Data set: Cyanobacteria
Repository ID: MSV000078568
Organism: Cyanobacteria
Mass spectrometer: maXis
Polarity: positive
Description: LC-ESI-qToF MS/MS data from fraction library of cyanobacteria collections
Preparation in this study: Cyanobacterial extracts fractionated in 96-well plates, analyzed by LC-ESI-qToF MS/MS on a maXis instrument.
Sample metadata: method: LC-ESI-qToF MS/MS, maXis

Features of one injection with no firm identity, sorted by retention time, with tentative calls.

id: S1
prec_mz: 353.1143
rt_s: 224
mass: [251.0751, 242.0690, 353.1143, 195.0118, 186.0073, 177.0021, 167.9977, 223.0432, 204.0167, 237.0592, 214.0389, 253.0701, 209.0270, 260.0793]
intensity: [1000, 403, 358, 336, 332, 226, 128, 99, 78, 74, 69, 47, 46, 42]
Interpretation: Probably not a sample metabolite as such: calcium adduct ion, CaC16H22N2O3Na+.

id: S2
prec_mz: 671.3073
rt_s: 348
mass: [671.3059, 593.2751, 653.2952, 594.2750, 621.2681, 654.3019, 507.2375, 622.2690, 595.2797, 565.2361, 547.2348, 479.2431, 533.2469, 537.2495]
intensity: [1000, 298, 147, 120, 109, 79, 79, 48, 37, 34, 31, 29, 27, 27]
assignment: ["precursor", "C35H37N4O5+ (C2H6O3 lost)", "C37H41N4O7+ (H2O lost)", "C32H40N3O8+ (C5H3N lost)", "C36H37N4O6+ (CH6O2 lost)", null, null, null, null, "C34H33N2O6+ (C3H10N2O2 lost)", "C32H35O8+ (C5H8N4 lost)", null, null, null]
Interpretation: Best ion formula, uncertain: C37H43N4O8+.

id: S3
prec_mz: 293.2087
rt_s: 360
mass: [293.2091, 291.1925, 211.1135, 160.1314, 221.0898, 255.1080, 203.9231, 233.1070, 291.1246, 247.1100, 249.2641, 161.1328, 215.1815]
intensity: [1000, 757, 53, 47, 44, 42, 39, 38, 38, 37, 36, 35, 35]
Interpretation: Best ion formula, uncertain: C18H29O3+. This scan alone may not settle the call.

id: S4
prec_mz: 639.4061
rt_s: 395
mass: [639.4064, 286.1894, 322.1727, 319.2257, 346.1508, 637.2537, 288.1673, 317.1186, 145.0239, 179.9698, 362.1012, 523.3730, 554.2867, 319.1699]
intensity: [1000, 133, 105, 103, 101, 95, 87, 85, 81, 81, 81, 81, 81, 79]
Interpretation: Best ion formula, uncertain: C33H60NaO10+. This ion alone may not settle the call.

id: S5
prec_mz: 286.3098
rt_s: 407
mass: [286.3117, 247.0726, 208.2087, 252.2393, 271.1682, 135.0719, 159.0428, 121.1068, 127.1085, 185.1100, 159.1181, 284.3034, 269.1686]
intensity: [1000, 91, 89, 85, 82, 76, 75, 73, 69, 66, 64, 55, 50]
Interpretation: Best ion formula, uncertain: C18H40NO+. This scan alone may not settle the call.

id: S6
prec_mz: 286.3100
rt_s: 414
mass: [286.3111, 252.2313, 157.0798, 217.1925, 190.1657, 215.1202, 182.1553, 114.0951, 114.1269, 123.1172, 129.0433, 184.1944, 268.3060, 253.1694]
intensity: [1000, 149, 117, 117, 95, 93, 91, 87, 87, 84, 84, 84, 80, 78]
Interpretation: Best ion formula, uncertain: C18H40NO+. This scan alone may not settle the call.

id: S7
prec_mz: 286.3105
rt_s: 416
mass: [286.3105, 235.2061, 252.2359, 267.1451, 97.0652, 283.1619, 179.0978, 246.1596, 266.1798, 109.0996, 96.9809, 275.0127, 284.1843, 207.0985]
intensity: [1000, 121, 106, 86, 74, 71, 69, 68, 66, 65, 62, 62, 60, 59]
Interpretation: Best ion formula, uncertain: C18H40NO+. This scan alone may not settle the call.

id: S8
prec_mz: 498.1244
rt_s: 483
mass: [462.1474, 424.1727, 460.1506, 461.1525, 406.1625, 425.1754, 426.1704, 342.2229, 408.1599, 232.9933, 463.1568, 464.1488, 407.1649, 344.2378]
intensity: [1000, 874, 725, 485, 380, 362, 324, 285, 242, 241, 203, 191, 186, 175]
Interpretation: Probably not a sample metabolite as such: iron adduct ion, FeC18H34O10S+.

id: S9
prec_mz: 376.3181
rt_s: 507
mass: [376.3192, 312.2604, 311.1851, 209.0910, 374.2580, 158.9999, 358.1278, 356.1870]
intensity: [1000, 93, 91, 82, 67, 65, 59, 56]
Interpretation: Best ion formula, uncertain: C24H42NO2+. This scan alone may not settle the call.

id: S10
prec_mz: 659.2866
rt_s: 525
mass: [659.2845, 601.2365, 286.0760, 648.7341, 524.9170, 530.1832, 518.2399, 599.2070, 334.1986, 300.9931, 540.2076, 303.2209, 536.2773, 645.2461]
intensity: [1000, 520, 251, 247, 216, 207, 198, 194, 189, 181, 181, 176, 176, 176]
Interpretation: Best ion formula, uncertain: C33H50NaO8P2+. This ion alone may not settle the call.

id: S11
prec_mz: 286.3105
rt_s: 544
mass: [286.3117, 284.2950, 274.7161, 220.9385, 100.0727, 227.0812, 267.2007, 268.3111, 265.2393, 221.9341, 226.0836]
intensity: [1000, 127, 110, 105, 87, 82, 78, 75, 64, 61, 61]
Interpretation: Best ion formula, uncertain: C18H40NO+.

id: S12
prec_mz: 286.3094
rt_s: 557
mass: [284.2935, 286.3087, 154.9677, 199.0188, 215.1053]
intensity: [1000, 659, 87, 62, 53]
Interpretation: Best ion formula, uncertain: C18H40NO+.

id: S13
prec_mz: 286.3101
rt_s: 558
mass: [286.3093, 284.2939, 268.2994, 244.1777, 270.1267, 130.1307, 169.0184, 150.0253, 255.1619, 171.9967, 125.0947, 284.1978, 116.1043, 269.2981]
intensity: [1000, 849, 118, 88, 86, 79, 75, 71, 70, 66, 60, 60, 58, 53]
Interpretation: Best ion formula, uncertain: C18H40NO+.

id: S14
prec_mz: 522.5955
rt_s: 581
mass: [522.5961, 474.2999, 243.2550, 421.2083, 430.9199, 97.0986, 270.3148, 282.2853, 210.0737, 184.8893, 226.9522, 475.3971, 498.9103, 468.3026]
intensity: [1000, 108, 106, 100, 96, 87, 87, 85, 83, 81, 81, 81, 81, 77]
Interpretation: Best ion formula, uncertain: C36H76N+. This scan alone may not settle the call.

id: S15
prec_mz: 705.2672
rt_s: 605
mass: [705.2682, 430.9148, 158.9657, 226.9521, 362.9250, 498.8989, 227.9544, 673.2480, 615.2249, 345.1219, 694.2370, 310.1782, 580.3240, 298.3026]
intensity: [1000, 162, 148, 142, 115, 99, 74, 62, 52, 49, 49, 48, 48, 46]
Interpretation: Best ion formula, uncertain: C38H42KN4O7+. This ion alone may not settle the call.

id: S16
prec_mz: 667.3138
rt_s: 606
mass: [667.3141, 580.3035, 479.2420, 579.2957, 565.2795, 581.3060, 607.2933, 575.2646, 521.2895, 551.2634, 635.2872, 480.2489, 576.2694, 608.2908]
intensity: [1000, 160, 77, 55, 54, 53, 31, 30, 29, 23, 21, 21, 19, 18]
assignment: ["precursor", null, null, "C35H39N4O4+ (C3H4O3 lost)", "C34H37N4O4+ (C4H6O3 lost)", null, "C36H39N4O5+ (C2H4O2 lost)", "C35H35N4O4+ (C3H8O3 lost)", null, "C33H35N4O4+ (C5H8O3 lost)", "C37H39N4O6+ (CH4O lost)", null, null, null]
Interpretation: Likely formula C38H42N4O7 ([M+H]+, ion C38H43N4O7+). This scan alone may not settle the call.
Structure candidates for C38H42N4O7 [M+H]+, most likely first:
  C=Cc1c(C)c2cc3nc(c4c5nc(cc6[nH]c(cc1[nH]2)c(C)c6CC)C(C)=C5C(=O)OC4(O)C(=O)OCC)C(CCC(=O)OCC)C3C 36%
  COC(=O)CCC1=C(C)C2=NC1=CC1=NC(=Cc3[nH]c(c(=C(C)O)c3C)=CC3=NC(=C2)C(CCC(=O)OC)=C3C)C(C)=C1CCC(=O)OC 5%
  CCOC(=O)CC(O)=c1c(C)c2[nH]c1=CC1=NC(=CC3=NC(=CC4=NC(=C2)C(C)=C4CCC(=O)OC)C(CCC(=O)OC)=C3C)C(C)=C1C 3%
  something else 56%

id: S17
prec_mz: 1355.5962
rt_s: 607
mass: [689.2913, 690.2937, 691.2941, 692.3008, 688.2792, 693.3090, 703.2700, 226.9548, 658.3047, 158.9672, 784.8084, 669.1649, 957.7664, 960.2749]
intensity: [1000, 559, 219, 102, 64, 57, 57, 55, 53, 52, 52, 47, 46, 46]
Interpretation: Best ion formula, uncertain: C76H84N8NaO14+. This ion alone may not settle the call. Some main peaks are unassigned, so the spectrum may be mixed.

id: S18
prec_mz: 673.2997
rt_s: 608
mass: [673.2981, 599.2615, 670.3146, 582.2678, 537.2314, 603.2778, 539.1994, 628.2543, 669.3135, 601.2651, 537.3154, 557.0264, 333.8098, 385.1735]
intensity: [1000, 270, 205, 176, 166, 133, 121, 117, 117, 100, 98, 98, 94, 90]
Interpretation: Likely formula C38H42N4O6 ([M+Na]+, ion C38H42N4NaO6+). This scan alone may not settle the call.

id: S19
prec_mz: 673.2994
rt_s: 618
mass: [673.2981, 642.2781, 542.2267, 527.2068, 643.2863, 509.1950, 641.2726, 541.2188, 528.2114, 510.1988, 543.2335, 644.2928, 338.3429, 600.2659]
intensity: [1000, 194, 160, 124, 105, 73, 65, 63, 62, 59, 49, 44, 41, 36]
assignment: ["precursor", null, null, null, "C37H40N4NaO5+ (CH2O lost)", null, "C37H38N4NaO5+ (CH4O lost)", null, null, null, null, null, null, "C37H39NNaO5+ (CH3N3O lost)"]
Interpretation: Likely formula C38H42N4O6 ([M+Na]+, ion C38H42N4NaO6+). This scan alone may not settle the call.

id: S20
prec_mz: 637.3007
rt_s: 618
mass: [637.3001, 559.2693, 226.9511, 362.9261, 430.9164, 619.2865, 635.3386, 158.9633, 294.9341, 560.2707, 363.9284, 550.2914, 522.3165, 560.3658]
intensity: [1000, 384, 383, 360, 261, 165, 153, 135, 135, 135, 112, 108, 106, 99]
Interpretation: Best ion formula, uncertain: C34H46NaO10+. This scan alone may not settle the call.

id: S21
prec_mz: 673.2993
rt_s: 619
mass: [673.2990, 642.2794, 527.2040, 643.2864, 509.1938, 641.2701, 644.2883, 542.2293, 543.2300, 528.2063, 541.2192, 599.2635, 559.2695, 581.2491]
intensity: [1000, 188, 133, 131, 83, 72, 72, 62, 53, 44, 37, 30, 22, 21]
assignment: ["precursor", null, null, "C37H40N4NaO5+ (CH2O lost)", null, "C37H38N4NaO5+ (CH4O lost)", null, null, null, null, null, null, null, null]
Interpretation: Likely formula C38H42N4O6 ([M+Na]+, ion C38H42N4NaO6+). This scan alone may not settle the call.

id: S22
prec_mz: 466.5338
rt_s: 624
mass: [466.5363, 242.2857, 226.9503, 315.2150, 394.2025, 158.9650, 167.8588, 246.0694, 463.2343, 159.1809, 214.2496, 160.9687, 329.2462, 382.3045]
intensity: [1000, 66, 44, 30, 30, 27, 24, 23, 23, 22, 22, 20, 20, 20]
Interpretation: Best ion formula, uncertain: C32H68N+. This scan alone may not settle the call.

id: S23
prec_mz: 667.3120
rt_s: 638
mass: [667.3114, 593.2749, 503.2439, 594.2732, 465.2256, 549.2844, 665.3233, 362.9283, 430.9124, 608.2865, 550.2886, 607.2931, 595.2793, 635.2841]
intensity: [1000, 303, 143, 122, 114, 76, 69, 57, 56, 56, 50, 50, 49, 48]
assignment: ["precursor", null, null, null, null, null, null, null, null, null, null, null, null, "C35H40N4NaO6+ (CH4O lost)"]
Interpretation: Best ion formula, uncertain: C36H44N4NaO7+.

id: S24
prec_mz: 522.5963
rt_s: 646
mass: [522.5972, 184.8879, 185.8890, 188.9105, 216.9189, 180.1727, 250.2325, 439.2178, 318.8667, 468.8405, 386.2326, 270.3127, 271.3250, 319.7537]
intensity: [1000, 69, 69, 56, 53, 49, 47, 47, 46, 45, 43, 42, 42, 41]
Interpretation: Best ion formula, uncertain: C36H76N+. This scan alone may not settle the call.

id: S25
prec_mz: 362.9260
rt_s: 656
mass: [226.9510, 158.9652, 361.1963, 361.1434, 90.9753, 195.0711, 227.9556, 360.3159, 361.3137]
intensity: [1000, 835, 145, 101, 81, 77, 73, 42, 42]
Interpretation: Reads as inorganic or metal-containing ion.

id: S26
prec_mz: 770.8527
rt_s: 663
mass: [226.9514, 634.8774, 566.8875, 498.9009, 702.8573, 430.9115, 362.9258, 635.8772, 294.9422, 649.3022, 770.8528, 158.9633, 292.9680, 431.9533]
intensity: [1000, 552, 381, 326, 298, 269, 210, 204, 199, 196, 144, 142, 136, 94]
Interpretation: Probably not a sample metabolite as such: salt cluster ion, C11H7O18F6Na10+. This scan alone may not settle the call.

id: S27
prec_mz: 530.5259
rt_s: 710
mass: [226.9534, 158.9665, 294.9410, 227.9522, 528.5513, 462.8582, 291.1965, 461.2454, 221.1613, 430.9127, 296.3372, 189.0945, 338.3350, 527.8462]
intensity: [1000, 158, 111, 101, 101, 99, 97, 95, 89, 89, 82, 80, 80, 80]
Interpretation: Best ion formula, uncertain: C34H69NNaO+. This ion alone may not settle the call. Some main peaks are unassigned, so the spectrum may be mixed.

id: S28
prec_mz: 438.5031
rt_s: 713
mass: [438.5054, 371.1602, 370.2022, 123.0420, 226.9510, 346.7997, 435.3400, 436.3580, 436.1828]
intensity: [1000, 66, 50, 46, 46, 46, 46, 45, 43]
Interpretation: Best ion formula, uncertain: C30H64N+. This scan alone may not settle the call.

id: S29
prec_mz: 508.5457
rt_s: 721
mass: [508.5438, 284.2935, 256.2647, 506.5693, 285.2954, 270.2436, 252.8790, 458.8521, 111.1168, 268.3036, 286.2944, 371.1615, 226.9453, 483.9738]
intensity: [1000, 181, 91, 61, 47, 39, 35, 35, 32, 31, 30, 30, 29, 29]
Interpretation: Best ion formula, uncertain: C34H70NO+. This scan alone may not settle the call.
